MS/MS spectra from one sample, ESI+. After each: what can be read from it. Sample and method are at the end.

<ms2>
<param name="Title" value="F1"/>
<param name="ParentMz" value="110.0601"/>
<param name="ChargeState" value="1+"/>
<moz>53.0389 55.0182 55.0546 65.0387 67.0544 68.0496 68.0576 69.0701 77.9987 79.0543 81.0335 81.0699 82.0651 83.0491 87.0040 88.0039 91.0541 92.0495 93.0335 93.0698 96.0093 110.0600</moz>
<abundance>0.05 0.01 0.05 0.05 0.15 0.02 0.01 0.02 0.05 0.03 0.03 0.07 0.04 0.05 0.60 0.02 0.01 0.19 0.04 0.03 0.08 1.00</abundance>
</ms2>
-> Neutral losses: H2O to 92.0495, HNCO to 67.0544. Peaks explained: 92.0495 C6H6N+, 83.0491 C5H7O+, 67.0544 C5H7+. Ion C6H8NO+, likely [M+H]+ of C6H7NO; structure open. Retention time: 3.1 min.

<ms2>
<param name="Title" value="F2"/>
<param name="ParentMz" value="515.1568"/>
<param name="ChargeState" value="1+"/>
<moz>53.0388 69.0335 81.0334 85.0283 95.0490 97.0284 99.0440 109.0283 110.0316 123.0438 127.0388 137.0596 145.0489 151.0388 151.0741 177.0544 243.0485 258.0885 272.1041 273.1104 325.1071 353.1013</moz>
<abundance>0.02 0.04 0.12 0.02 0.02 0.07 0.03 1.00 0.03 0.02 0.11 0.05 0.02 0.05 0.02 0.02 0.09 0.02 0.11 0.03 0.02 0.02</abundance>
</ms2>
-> Low-mass fragments fit 127.0388 C6H7O3+, 109.0283 C6H5O2+, 97.0284 C5H5O2+, 81.0334 C5H5O+. Retention time: 3.4 min.

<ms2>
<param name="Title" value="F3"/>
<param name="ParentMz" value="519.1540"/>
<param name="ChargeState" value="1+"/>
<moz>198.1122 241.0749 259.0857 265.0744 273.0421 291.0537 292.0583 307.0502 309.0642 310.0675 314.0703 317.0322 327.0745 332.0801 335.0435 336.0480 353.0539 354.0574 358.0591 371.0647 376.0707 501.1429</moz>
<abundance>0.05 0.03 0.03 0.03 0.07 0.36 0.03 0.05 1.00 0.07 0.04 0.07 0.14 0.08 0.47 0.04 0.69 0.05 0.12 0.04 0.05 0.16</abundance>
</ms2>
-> Neutral losses: H2O to 501.1429. Formula candidates: C23H27N4O8S+, score 0.28. Retention time: 3.5 min.

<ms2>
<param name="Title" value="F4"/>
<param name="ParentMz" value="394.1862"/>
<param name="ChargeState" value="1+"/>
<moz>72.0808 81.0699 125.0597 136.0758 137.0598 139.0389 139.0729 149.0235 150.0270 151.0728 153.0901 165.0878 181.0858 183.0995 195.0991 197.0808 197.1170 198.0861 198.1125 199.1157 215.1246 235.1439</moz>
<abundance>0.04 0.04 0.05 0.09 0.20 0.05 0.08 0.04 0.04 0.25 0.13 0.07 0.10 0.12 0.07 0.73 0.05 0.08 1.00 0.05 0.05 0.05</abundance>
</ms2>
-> Fragments: 198.1125 C10H16NO3+, 197.0808 C10H13O4+, 137.0598 C8H9O2+. Tentative composition C20H28NO7+. (p = 0.61). Retention time: 3.0 min.

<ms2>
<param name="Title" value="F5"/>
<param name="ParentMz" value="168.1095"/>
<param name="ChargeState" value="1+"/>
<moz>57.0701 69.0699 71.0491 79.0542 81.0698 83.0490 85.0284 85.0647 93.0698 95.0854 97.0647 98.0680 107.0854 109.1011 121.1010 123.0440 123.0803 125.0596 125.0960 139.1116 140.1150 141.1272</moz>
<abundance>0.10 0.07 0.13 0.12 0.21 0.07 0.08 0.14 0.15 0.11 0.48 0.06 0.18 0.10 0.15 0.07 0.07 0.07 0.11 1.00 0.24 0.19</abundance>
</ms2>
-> Tentative composition C10H15O2+. The selected precursor is its M+1 isotope peak. (p = 0.64). Retention time: 3.5 min.

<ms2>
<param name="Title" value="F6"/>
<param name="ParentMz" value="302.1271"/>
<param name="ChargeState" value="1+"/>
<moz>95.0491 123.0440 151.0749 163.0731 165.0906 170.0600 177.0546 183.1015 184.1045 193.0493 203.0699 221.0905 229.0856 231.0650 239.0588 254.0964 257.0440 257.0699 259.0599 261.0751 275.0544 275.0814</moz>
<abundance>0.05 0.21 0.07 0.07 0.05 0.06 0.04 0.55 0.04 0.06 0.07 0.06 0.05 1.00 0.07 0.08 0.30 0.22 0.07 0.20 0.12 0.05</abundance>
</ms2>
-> Neutral losses: C2H7N to 257.0699. Low-mass fragments fit 123.0440 C7H7O2+, 95.0491 C6H7O+. Retention time: 3.6 min.

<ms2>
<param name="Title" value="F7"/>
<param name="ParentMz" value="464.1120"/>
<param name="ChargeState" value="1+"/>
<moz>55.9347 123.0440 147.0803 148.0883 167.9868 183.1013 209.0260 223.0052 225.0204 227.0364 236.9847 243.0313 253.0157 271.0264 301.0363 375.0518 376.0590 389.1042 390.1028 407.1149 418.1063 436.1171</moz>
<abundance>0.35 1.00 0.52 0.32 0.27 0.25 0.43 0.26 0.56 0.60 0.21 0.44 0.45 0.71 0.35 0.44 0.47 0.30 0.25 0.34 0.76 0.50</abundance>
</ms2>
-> Neutral losses: CO to 436.1171, CH2O2 to 418.1063. Low-mass fragments fit 123.0440 C7H7O2+. Formula candidates: C20H22N3O8S+, score 0.53; C28H18NO6+, score 0.47. If right, neutral C20H21N3O8S, [M+H]+. Retention time: 3.6 min.

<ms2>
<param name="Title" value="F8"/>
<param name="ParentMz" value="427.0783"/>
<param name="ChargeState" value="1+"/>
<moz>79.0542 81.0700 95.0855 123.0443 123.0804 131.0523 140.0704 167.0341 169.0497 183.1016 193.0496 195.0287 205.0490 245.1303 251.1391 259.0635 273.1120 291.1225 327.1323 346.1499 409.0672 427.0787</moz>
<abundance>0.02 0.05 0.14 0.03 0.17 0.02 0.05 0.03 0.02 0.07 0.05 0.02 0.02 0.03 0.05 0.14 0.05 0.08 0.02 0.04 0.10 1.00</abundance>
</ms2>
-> Neutral losses: H2O to 409.0672. Low-mass fragments fit 169.0497 C8H9O4+, 140.0704 C7H10NO2+, 123.0804 C8H11O+, 123.0443 C7H7O2+, 95.0855 C7H11+, 81.0700 C6H9+, 79.0542 C6H7+. Retention time: 3.1 min.

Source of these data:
Species: Alternaria
Instrument: Q Exactive
Study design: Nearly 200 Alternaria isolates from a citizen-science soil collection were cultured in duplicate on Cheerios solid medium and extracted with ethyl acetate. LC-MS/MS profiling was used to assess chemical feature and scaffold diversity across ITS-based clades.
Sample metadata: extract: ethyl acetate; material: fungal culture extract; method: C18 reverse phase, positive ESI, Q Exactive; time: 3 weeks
Dataset: Chemical and Genetic Fungal Diversity
